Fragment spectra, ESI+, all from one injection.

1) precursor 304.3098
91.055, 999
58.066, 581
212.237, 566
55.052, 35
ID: Fragments with one fitting formula: 91.055 C7H7+, 58.066 C3H8N+. Commonly read as 91.055 (benzyl or tropylium), though other structures fit. Observed at 28.2 min.

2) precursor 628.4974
89.059, 999 "C4H9O2+"
71.085, 835 "C5H11+"
57.072, 723 "C4H9+"
73.063, 629 "C4H9O+"
87.039, 316
381.705, 113
87.074, 94
85.098, 33
ID: Tentatively CCCCCCCCCCCCCCOCCOCCOCCOCCOCCOCCOCCOCCOCCO or a related isomer (C32H66O10, [M+NH4]+). Class: Organooxygen compounds. (p = 0.52). Observed at 28.2 min.
Candidates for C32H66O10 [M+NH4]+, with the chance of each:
CCCCCCCCCCCCCCOCCOCCOCCOCCOCCOCCOCCOCCOCCO 52%
CCCCCCCCCCCCOCCCCOCCOCCOCCOCCOCCOCCOCCOCCO 3%
none of these 45%

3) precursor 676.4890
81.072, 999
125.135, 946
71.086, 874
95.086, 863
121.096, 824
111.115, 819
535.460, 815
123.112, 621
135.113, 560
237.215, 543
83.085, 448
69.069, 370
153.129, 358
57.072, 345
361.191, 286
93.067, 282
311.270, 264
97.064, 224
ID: Ion formula C36H71NO8P+; adduct and structure open. Much of the strong signal is not assigned to this ion. Observed at 28.2 min.

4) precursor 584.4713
89.058, 999 "C4H9O2+"
71.084, 519 "C5H11+"
85.099, 380
73.063, 203 "C4H9O+"
69.066, 121
362.118, 85
ID: Tentatively CCCCCCCCCCCCCCOCCOCCOCCOCCOCCOCCOCCOCCO or a related isomer (C30H62O9, [M+NH4]+). Class: Organooxygen compounds. (p = 0.56). Observed at 28.2 min.
Candidates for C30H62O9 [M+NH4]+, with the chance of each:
CCCCCCCCCCCCCCOCCOCCOCCOCCOCCOCCOCCOCCO 56%
none of these 44%

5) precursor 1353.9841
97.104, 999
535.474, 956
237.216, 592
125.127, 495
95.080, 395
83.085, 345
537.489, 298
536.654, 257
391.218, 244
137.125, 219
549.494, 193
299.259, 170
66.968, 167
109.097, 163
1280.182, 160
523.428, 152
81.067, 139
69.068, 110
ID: Fragments with one fitting formula: 83.085 C6H11+, 69.068 C5H9+. Observed at 28.4 min.

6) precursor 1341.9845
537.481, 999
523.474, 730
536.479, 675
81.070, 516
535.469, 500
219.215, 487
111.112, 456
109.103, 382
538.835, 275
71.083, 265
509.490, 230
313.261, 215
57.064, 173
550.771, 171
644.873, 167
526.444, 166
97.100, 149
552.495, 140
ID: Fragments with one fitting formula: 109.103 C8H13+, 97.100 C7H13+. Observed at 28.5 min.

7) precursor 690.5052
71.085, 999 "C5H11+"
55.054, 859 "C4H7+"
165.164, 729 "C12H21+"
83.084, 480 "C6H11+"
69.075, 452
85.103, 436 "C6H13+"
95.083, 412
268.257, 313
123.115, 307
135.116, 278 "C10H15+"
233.227, 276 "C17H29+"
163.139, 267
139.109, 233
111.115, 213
109.101, 204 "C8H13+"
294.268, 200
282.270, 175
57.071, 120 "C4H9+"
ID: Ion formula probably C37H73NO8P+. Class: Glycerophospholipids. (p = 0.88). Observed at 28.6 min.

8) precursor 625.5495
115.088, 999 "C5H11N2O+"
70.066, 636 "C4H8N+"
81.069, 180 "C6H9+"
141.067, 141 "C6H9N2O2+"
116.070, 113 "C5H10NO2+"
107.083, 113 "C3H11N2O2+"
111.079, 79 "C7H11O+"
87.092, 72 "C4H11N2+"
305.279, 66 "C16H37N2O3+"
177.162, 63 "C13H21+"
251.234, 62 "C17H31O+"
347.300, 56
181.090, 55
97.083, 48
57.071, 47 "C4H9+"
366.291, 47
383.340, 45
333.298, 44 "C19H41O4+"
ID: Ion C37H73N2O5+, likely [M+H]+ of C37H72N2O5; structure open. Class: Carboxylic acids and derivatives. (p = 0.94). Observed at 28.6 min.
Candidates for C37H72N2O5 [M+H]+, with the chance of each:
Ornithine-containing lipid, CC(C)CCCCCCCCCCCC(=O)OC(CCCCCCCCCCCC(C)C)CC(=O)NC(CCCN)C(=O)O 13%
5-amino-2-(9-decanoyloxydocosanoylamino)pentanoic acid, CCCCCCCCCCCCCC(CCCCCCCC(=O)NC(CCCN)C(=O)O)OC(=O)CCCCCCCCC 3%
CCCCCCCCCCCCCCCC(=O)OC(CCCCCCCC)CCCCCCC(=O)NC(CCCN)C(=O)O 3%
none of these 81%

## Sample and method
Sample origin: Streptomyces sp.
Instrument: 6530A Q-TOF LC/MS
Study design: Extracts of environmental Streptomyces and Nocardia actinobacterial isolates from Mexico were profiled by LC-MS/MS for natural products discovery. The design is a survey of isolates without treatment groups.
Run details: latitude and longitude as deposited: 26.59 N, 102.03 W
Title: Mexican Actinobacterial Isolates
Repository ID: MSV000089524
